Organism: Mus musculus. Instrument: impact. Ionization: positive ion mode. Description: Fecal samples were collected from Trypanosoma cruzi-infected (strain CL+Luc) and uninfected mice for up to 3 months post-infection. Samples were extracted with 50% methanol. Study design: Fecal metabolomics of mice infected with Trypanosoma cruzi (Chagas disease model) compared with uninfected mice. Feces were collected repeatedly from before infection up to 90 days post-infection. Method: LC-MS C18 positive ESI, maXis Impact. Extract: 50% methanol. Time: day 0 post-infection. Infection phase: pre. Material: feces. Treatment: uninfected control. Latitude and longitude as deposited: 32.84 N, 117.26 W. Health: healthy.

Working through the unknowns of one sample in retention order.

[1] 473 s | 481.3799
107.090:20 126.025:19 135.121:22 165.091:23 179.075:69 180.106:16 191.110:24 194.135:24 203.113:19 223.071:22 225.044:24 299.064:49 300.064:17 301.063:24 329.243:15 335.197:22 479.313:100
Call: Reads as siloxane background ion. A better scan would help confirm this.

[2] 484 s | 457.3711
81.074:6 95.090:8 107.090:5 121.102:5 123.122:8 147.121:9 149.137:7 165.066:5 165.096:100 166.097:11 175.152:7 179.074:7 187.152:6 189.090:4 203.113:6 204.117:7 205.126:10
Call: Best ion formula, uncertain: C30H49O3+.

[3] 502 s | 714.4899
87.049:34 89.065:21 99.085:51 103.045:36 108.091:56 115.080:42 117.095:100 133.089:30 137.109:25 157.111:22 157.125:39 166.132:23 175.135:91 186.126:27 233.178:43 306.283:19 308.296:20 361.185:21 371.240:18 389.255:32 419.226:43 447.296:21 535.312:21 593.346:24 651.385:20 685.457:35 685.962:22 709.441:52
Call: Unknown.

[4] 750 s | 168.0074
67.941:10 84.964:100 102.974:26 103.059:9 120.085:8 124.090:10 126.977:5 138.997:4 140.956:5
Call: Reads as inorganic or metal-containing ion.
